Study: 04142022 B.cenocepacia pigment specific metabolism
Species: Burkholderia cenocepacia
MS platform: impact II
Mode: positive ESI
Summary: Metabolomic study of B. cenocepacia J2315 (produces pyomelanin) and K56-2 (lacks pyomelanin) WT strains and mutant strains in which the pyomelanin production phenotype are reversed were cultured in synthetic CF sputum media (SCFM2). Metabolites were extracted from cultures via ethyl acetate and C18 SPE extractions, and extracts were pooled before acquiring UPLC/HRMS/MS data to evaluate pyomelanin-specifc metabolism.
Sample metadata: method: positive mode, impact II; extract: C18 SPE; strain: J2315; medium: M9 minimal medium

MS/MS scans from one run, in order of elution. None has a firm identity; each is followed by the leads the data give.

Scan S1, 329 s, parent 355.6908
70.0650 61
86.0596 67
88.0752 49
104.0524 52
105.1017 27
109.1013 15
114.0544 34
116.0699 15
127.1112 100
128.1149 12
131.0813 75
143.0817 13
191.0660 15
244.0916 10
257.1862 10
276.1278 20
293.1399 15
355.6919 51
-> By mass alone: 143.0817 C6H11N2O2+, 131.0813 C5H11N2O2+, 127.1112 C8H15O+, 116.0699 C5H10NO2+, 114.0544 C5H8NO2+, 109.1013 C8H13+, 105.1017 C4H13N2O+, 88.0752 C4H10NO+, 86.0596 C4H8NO+, 70.0650 C4H8N+. Possible markers: 70.0650 (proline immonium).

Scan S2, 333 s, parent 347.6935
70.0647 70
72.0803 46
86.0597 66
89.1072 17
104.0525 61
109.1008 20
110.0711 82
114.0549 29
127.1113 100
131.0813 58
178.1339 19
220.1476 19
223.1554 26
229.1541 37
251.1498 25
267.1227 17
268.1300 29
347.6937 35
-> By mass alone: 131.0813 C5H11N2O2+, 127.1113 C8H15O+, 114.0549 C5H8NO2+, 110.0711 C5H8N3+, 109.1008 C8H13+, 89.1072 C4H13N2+, 86.0597 C4H8NO+, 72.0803 C4H10N+, 70.0647 C4H8N+. Possible markers: 110.0711 (histidine immonium), 70.0647 (proline immonium).

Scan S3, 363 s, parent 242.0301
92.0492 9 C6H6N+
94.0647 24 C6H8N+
120.0443 46 C7H6NO+
132.0440 6 C8H6NO+
135.0141 8
146.0604 26 C9H8NO+
167.9935 100 C7H6NS2+
168.9948 11
174.0553 11 C10H8NO2+
192.0659 12
224.0208 9
242.0305 57 precursor
-> Best ion formula, uncertain: C10H12NO2S2+.
Candidates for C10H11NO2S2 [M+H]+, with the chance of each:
  ethyl 2-methylthieno[3,2-e]thiazine-3-carboxylate, CCOC(=O)C1=Cc2ccsc2SN1C (13%)
  3-(1,3-benzothiazol-2-ylsulfanyl)propane-1,1-diol, OC(O)CCSc1nc2ccccc2s1 (4%)
  3-(2,1-benzothiazol-3-ylsulfanyl)propane-1,2-diol, OCC(O)CSc1snc2ccccc12 (3%)
  other (80%)

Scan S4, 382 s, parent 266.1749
90.0542 2
119.0852 10 C9H11+
133.1008 4
134.1066 3
135.0799 4 C9H11O+
137.0957 13 C9H13O+
149.1321 6 C11H17+
161.0964 5 C11H13O+
177.1270 100 C12H17O+
178.1303 14
237.0520 3
-> Best ion formula, uncertain: C15H24NO3+.

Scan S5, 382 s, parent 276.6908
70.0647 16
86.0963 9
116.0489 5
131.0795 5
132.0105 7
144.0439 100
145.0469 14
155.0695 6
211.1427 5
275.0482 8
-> By mass alone: 70.0647 C4H8N+. Possible markers: 70.0647 (proline immonium).

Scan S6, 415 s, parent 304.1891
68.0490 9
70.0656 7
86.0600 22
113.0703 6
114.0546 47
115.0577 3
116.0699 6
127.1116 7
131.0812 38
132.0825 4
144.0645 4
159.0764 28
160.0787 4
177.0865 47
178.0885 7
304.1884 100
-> By mass alone: 127.1116 C8H15O+, 116.0699 C5H10NO2+, 114.0546 C5H8NO2+, 113.0703 C5H9N2O+, 86.0600 C4H8NO+, 70.0656 C4H8N+, 68.0490 C4H6N+. Possible markers: 70.0656 (proline immonium).

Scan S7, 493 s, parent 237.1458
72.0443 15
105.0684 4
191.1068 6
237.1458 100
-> Ion formula C12H22NaO3+; adduct and structure open. This ion alone may not settle the call.

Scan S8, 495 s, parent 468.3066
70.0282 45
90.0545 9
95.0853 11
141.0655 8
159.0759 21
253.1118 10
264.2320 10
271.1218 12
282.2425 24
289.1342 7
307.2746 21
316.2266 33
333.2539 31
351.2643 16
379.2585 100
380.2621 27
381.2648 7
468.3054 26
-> By mass alone: 159.0759 C6H11N2O3+, 141.0655 C6H9N2O2+, 95.0853 C7H11+, 90.0545 C3H8NO2+, 70.0282 C3H4NO+. Formula candidates: C24H42N3O6+, score 0.25.

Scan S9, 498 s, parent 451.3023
83.0490 6 C5H7O+
117.0096 4
135.0199 4
147.0198 3
165.0312 8
175.0155 20
181.0255 2
227.0471 3
231.0783 2
237.1458 100 C12H22NaO3+
238.1495 11
255.1437 3
275.0682 3
331.1298 5
377.0904 2
395.1017 25
396.1064 3
-> Best ion formula, uncertain: C24H44NaO6+.

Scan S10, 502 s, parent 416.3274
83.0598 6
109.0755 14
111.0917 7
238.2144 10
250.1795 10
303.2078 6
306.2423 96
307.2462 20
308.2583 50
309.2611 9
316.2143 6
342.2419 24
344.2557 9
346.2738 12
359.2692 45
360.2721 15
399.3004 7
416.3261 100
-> Formula candidates: C25H42N3O2+, score 0.67. If right, neutral C25H41N3O2, [M+H]+. Under C25H42N3O2+: assigned ions: 399.3004 C25H39N2O2+, 359.2692 C22H35N2O2+, 346.2738 C22H36NO2+, 342.2419 C22H32NO2+, 308.2583 C19H34NO2+, 306.2423 C19H32NO2+, 250.1795 C15H24NO2+, 111.0917 C6H11N2+, 109.0755 C6H9N2+, 83.0598 C4H7N2+.

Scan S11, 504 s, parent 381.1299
72.0440 26 C3H6NO+
81.0703 4
95.0856 5 C7H11+
97.0643 3
109.0647 61 C7H9O+
110.0683 4
123.0798 8 C8H11O+
138.0910 22 C8H12NO+
141.0908 29 C8H13O2+
151.0753 6 C9H11O2+
154.1229 31 C9H16NO+
169.0851 4
196.1331 100 C11H18NO2+
197.1361 11
214.1433 74 C11H20NO3+
215.1466 7
363.1198 13 C18H23N2O2S2+
381.1289 5 precursor
-> Best ion formula, uncertain: C18H25N2O3S2+.

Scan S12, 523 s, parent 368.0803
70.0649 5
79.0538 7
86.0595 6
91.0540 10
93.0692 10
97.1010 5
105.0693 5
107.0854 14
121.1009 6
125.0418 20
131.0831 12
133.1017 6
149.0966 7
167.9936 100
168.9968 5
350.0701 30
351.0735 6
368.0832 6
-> Mass differences fit H2O to 350.0701. By mass alone: 121.1009 C9H13+, 107.0854 C8H11+, 105.0693 C8H9+, 97.1010 C7H13+, 93.0692 C7H9+, 91.0540 C7H7+, 86.0595 C4H8NO+, 79.0538 C6H7+.

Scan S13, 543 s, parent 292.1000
93.0682 4
148.0212 50 C8H6NS+
149.0266 8
161.0284 12 C9H7NS+•
162.0366 34 C9H8NS+
174.0362 20 C10H8NS+
189.0245 6
190.0316 77 C10H8NOS+
191.0350 10
192.0464 11 C10H10NOS+
218.0280 4
236.0368 100 C11H10NO3S+
237.0406 8
290.2189 10
292.0993 52 precursor
-> C15H18NO3S+; most likely C15H17NO3S as [M+H]+. No structure assigned.

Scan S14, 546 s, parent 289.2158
79.0546 8 C6H7+
81.0692 8 C6H9+
91.0538 9 C7H7+
93.0697 21 C7H9+
95.0858 7 C7H11+
105.0697 14 C8H9+
107.0850 15 C8H11+
109.1004 6 C8H13+
119.0850 8 C9H11+
121.0651 14 C8H9O+
135.0796 8 C9H11O+
148.0210 9
162.0375 7
190.0321 20
236.0377 21
261.2213 11 C18H29O+
272.0778 9
289.2158 100 precursor
-> Ion formula C19H29O2+; adduct and structure open.

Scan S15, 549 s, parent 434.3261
81.0694 5 C6H9+
119.0846 6 C9H11+
121.0651 11 C8H9O+
133.1003 8 C10H13+
147.0795 8 C10H11O+
161.0955 9 C11H13O+
167.9949 6
175.1121 7 C12H15O+
177.1273 100 C12H17O+
178.1303 11
434.3260 88 precursor
-> Best ion formula, uncertain: C26H44NO4+.

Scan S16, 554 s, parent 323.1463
81.0689 3 C6H9+
93.0700 5 C7H9+
95.0849 5 C7H11+
109.0647 3 C7H9O+
109.1005 3 C8H13+
165.1278 3 C11H17O+
167.9934 4
251.1262 3 C14H19O4+
289.2170 9
307.2266 11
323.1467 100 precursor
-> Best ion formula, uncertain: C15H24NaO6+. This spectrum alone may not be enough to confirm it.

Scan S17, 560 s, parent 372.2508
70.0645 4 C4H8N+
81.0695 4 C6H9+
93.0699 3 C7H9+
95.0849 4 C7H11+
97.0102 4
105.0706 5 C8H9+
107.0854 7 C8H11+
111.0262 4
119.0848 3 C9H11+
145.1002 4 C11H13+
372.2505 100 precursor
-> C21H35NNaO3+; most likely C21H35NO3 as [M+Na]+. No structure assigned. This ion alone may not settle the call.

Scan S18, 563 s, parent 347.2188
72.0440 7
81.0697 5 C6H9+
91.0558 4
93.0699 6 C7H9+
95.0851 5 C7H11+
105.0695 9 C8H9+
107.0848 7 C8H11+
119.0857 7 C9H11+
121.1007 8 C9H13+
133.1010 5 C10H13+
140.1065 4
161.1311 3 C12H17+
167.9922 6
194.1534 4
269.1885 4 C19H25O+
287.2009 7 C19H27O2+
332.2577 25
347.2187 100 precursor
-> C19H32NaO4+; most likely C19H32O4 as [M+Na]+. No structure assigned. This ion alone may not settle the call.

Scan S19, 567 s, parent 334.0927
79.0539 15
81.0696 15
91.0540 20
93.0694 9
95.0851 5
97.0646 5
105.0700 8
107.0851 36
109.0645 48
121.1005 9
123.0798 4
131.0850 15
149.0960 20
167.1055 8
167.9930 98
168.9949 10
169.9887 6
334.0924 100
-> By mass alone: 149.0960 C10H13O+, 131.0850 C10H11+, 121.1005 C9H13+, 109.0645 C7H9O+, 107.0851 C8H11+, 105.0700 C8H9+, 97.0646 C6H9O+, 93.0694 C7H9+, 91.0540 C7H7+, 81.0696 C6H9+, 79.0539 C6H7+. Possible markers: 91.0540 (benzyl or tropylium). Formula candidates: C11H21NNaO7S+, score 0.31; C16H16NO7+, score 0.20.

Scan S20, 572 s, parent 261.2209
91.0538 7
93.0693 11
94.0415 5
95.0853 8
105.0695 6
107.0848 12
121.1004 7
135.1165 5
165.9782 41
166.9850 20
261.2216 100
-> Best ion formula, uncertain: C18H29O+. This spectrum alone may not be enough to confirm it.

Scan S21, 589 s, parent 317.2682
69.0695 18 C5H9+
81.0694 28 C6H9+
83.0857 39 C6H11+
93.0691 21 C7H9+
95.0852 32 C7H11+
97.1006 38 C7H13+
105.0695 16 C8H9+
109.1014 32 C8H13+
111.1173 17 C8H15+
121.1012 15 C9H13+
123.0131 25
133.1002 23 C10H13+
151.0078 56
165.9777 100
166.9848 88
245.2252 30 C18H29+
256.0129 37
263.2364 45 C18H31O+
-> C18H37O4+; most likely C18H36O4 as [M+H]+. No structure assigned. Class: Fatty Acyls.
Candidates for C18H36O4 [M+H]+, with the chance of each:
  9,18-dihydroxyoctadecanoic acid, O=C(O)CCCCCCCC(O)CCCCCCCCCO (4%)
  12,18-dihydroxyoctadecanoate, O=C(O)CCCCCCCCCCC(O)CCCCCCO (4%)
  3,18-dihydroxyoctadecanoate, O=C(O)CC(O)CCCCCCCCCCCCCCCO (3%)
  other (89%)

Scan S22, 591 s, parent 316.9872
81.0698 6
93.0697 4
95.0853 5
97.1010 5
105.0703 5
108.0032 4
119.0852 4
123.0132 21 C6H5NS+•
133.1006 5
151.0082 45 C7H5NOS+•
153.9788 4
165.9779 82 C7H4NS2+
166.9853 56 C7H5NS2+•
167.9765 6
245.2267 5
256.0135 8
263.2384 7
316.9875 100 precursor
-> C14H9N2OS3+; most likely C14H8N2OS3 as [M+H]+. No structure assigned.
Candidates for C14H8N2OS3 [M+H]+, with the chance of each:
  O=c1sc2ccccc2n1Sc1nc2ccccc2s1 (in silico) (10%)
  O=c1sc2ccccc2n1N=c1sc2ccccc2s1 (in silico) (5%)
  2-(1,3-benzothiazol-2-yldisulfanyl)-1,3-benzoxazole, c1ccc2oc(SSc3nc4ccccc4s3)nc2c1 (3%)
  other (82%)

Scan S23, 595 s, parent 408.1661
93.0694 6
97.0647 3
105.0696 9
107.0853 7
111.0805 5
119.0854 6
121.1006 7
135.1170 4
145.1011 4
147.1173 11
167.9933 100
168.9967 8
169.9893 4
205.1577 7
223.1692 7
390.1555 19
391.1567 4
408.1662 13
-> Mass differences fit H2O to 390.1555. By mass alone: 121.1006 C9H13+, 119.0854 C9H11+, 111.0805 C7H11O+, 107.0853 C8H11+, 105.0696 C8H9+, 93.0694 C7H9+.

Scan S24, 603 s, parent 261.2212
93.0698 7 C7H9+
95.0855 6 C7H11+
105.0698 8 C8H9+
107.0854 5 C8H11+
109.0643 5 C7H9O+
121.0647 8 C8H9O+
121.1005 6 C9H13+
135.0809 7 C9H11O+
177.1269 7 C12H17O+
259.1662 14
261.2210 100 precursor
-> Ion formula C18H29O+; adduct and structure open.

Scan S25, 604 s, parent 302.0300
79.0535 5 C6H7+
107.0487 3
107.0854 3
135.0435 100 C8H7O2+
136.0476 8
149.0049 4
165.9780 25 C7H4NS2+
167.9930 92 C7H6NS2+
168.9952 7
169.9897 6
251.0399 8
284.0207 8
302.0304 25 precursor
-> [M+H]+ of C15H11NO2S2; best candidate, uncertain: 2-(1,3-benzothiazol-2-ylsulfanyl)-2-phenylacetic acid, O=C(O)C(Sc1nc2ccccc2s1)c1ccccc1. Class: Benzothiazoles.
Candidates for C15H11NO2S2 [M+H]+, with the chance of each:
  2-(1,3-benzothiazol-2-ylsulfanyl)-2-phenylacetic acid, O=C(O)C(Sc1nc2ccccc2s1)c1ccccc1 (61%)
  other (39%)
